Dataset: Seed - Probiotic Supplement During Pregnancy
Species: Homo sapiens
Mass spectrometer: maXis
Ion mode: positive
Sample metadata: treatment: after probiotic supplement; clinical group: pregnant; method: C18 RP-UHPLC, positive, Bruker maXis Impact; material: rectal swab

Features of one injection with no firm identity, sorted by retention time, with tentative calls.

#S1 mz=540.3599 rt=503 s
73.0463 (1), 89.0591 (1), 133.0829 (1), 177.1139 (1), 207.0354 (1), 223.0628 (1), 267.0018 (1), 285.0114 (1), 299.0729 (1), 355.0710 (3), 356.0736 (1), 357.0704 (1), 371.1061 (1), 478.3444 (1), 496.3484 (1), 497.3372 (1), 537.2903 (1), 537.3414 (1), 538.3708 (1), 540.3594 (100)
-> Likely siloxane background ion. This scan alone may not settle the call.

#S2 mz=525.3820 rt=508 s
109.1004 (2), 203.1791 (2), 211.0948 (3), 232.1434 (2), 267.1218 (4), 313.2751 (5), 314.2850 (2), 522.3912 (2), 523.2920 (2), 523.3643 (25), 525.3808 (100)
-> Tentative formulas, best first: C30H53O7+ (78% of fragment height).

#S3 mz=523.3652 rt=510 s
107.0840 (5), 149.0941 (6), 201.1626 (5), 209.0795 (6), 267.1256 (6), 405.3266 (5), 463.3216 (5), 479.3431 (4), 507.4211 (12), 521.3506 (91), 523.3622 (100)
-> The ion is C28H52NaO7+. This scan alone may not settle the call.

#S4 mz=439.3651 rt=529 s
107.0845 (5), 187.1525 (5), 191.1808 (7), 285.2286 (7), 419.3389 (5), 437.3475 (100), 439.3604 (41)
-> Tentative formulas, best first: C24H47N4O3+ (79% of fragment height).

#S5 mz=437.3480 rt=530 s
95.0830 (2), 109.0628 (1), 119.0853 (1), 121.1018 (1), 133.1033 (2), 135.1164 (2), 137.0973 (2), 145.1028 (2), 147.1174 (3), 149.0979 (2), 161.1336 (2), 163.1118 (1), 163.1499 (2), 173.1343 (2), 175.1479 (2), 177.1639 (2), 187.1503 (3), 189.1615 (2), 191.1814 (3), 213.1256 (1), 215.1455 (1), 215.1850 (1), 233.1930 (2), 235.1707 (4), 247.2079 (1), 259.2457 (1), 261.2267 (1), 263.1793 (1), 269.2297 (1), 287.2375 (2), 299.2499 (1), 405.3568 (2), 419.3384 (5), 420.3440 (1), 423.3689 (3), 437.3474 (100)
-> Tentative composition C27H49O2S+. This scan alone may not settle the call.
Annotated peaks: 109.0628 C7H9O+; 119.0853 C9H11+; 121.1018 C9H13+; 133.1033 C7H17S+; 135.1164 C10H15+; 145.1028 C8H17S+; 149.0979 C7H17OS+; 161.1336 C9H21S+; 163.1118 C11H15O+; 173.1343 C10H21S+; 175.1479 C13H19+; 177.1639 C13H21+; 187.1503 C11H23S+; 189.1615 C14H21+; 215.1455 C12H23OS+; 233.1930 C13H29OS+; 247.2079 C14H31OS+; 259.2457 C16H35S+; 263.1793 C17H27S+; 269.2297 C17H33S+; 437.3474 C27H49O2S+ precursor

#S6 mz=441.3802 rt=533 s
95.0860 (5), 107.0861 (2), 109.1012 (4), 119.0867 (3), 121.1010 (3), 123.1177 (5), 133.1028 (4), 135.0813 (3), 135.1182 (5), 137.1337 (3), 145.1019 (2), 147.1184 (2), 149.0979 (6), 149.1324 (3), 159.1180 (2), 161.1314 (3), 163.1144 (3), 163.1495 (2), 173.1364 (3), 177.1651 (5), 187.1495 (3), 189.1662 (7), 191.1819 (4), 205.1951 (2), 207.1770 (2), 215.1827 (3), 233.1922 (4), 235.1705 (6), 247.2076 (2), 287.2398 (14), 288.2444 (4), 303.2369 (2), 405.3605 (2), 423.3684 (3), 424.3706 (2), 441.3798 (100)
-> Losses from the precursor: H2O to 423.3684. Small ions: 149.1324 C11H17+, 123.1177 C9H15+, 121.1010 C9H13+, 109.1012 C8H13+, 107.0861 C8H11+, 95.0860 C7H11+.

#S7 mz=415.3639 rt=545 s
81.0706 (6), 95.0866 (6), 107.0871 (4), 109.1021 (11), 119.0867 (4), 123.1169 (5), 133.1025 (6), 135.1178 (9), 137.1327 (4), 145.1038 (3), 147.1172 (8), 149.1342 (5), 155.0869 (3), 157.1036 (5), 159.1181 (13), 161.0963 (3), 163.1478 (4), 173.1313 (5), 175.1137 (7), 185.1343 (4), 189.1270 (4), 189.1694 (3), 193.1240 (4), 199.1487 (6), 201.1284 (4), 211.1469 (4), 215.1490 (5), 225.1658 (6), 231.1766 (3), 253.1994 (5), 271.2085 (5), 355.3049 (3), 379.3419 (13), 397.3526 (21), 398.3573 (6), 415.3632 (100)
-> Losses from the precursor: H2O to 397.3526, 2 H2O to 379.3419. Small ions: 163.1478 C12H19+, 137.1327 C10H17+, 135.1178 C10H15+, 123.1169 C9H15+, 109.1021 C8H13+, 95.0866 C7H11+, 81.0706 C6H9+.

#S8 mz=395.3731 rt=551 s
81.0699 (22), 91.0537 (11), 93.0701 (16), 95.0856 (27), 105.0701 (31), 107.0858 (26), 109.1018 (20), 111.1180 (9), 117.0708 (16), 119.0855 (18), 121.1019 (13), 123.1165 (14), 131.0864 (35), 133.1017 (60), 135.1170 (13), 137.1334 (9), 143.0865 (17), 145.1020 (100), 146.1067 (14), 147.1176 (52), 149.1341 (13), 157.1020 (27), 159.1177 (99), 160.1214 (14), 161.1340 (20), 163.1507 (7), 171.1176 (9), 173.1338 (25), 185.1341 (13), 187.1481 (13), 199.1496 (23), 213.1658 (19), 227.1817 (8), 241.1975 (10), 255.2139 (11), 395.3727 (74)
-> Small ions: 137.1334 C10H17+, 135.1170 C10H15+, 121.1019 C9H13+, 111.1180 C8H15+, 109.1018 C8H13+, 107.0858 C8H11+, 95.0856 C7H11+, 93.0701 C7H9+, 81.0699 C6H9+.

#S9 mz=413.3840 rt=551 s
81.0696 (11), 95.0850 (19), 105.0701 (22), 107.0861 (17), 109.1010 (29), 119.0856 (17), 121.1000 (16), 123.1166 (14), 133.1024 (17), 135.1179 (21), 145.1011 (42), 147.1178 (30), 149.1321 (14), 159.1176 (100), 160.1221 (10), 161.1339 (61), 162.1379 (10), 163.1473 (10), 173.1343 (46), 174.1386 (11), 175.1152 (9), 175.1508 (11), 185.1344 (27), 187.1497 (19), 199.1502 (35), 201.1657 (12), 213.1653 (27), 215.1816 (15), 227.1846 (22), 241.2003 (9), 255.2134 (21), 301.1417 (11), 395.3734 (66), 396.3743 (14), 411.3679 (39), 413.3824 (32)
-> Losses from the precursor: H2O to 395.3734. Small ions: 149.1321 C11H17+, 135.1179 C10H15+, 123.1166 C9H15+, 109.1010 C8H13+, 107.0861 C8H11+.

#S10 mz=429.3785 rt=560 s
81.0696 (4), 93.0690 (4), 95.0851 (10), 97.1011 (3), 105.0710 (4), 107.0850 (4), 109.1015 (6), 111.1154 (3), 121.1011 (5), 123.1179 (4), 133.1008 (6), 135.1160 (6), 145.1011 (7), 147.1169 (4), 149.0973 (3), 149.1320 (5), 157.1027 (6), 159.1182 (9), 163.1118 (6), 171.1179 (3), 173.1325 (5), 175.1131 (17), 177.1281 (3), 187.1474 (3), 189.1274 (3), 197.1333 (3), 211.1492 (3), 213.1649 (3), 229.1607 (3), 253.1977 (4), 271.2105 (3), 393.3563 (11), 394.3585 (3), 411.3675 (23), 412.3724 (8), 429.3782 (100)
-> Losses from the precursor: H2O to 411.3675, 2 H2O to 393.3563. Small ions: 123.1179 C9H15+, 121.1011 C9H13+, 111.1154 C8H15+, 109.1015 C8H13+, 97.1011 C7H13+.

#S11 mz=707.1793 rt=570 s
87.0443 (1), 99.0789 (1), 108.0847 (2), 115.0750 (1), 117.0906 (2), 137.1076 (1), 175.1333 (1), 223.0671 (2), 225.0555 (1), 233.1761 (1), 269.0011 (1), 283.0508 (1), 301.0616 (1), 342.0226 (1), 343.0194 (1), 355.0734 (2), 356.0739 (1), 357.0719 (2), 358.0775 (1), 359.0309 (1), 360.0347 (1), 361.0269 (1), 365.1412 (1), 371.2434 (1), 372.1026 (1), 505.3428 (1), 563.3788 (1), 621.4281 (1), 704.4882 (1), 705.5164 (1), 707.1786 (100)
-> Small ions: 137.1076 C8H13N2+, 87.0443 C4H7O2+.

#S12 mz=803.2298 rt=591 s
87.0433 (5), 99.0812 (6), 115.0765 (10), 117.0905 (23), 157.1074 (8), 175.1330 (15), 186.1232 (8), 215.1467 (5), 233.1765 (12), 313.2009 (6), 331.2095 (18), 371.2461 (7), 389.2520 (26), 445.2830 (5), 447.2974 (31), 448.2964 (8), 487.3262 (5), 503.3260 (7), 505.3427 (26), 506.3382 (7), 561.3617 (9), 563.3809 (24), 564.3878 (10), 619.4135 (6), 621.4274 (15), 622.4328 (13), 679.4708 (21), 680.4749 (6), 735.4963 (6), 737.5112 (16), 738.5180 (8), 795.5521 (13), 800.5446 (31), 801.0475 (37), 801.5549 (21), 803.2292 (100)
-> Small ions: 115.0765 C6H11O2+, 87.0433 C4H7O2+.

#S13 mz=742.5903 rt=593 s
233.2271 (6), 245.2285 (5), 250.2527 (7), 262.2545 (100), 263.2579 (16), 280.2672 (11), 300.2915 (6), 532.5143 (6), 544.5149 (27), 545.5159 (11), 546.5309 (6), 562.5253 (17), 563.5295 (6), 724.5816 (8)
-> The ion is C42H80NO9+.

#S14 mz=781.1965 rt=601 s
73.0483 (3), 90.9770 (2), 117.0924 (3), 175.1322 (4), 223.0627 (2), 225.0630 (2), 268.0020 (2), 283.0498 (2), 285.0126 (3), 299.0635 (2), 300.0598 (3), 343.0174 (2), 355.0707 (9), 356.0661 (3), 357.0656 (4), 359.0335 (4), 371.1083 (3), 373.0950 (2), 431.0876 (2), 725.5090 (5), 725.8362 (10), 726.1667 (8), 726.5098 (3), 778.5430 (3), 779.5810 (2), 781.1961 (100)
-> Likely siloxane background ion. This scan alone may not settle the call.

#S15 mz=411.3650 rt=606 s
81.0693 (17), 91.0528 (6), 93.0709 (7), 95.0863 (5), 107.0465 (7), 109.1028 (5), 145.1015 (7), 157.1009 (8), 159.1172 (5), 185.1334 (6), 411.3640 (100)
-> Ion C29H47O+, likely [M+H]+ of C29H46O; structure open. Likely class: Steroids and steroid derivatives.
Candidates for C29H46O [M+H]+, with the chance of each: 46% Stigmasta-3,5-dien-7-one, CCC(CCC(C)C1CCC2C3C(=O)C=C4C=CCCC4(C)C3CCC12C)C(C)C; 14% Stigmasta-4,6-dien-3-one, CCC(CCC(C)C1CCC2C3C=CC4=CC(=O)CCC4(C)C3CCC12C)C(C)C; 4% CCC(CCC(C)C1CCC2C3CC(=O)C4=CC=CCC4(C)C3CCC12C)C(C)C; 36% not listed
Annotated peaks: 81.0693 C6H9+; 91.0528 C7H7+; 93.0709 C7H9+; 95.0863 C7H11+; 145.1015 C11H13+; 157.1009 C12H13+; 159.1172 C12H15+; 185.1334 C14H17+; 411.3640 C29H47O+ precursor

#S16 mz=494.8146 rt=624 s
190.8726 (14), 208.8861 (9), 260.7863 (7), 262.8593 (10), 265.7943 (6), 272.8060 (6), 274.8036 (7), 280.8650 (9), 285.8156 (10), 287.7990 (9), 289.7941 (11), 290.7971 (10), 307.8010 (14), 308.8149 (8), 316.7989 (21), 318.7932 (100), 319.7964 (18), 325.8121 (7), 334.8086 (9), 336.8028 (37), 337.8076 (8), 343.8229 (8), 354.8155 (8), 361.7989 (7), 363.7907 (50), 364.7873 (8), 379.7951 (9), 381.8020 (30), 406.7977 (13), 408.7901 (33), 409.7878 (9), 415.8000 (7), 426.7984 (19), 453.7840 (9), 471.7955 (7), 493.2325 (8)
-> Likely inorganic or metal-containing ion.
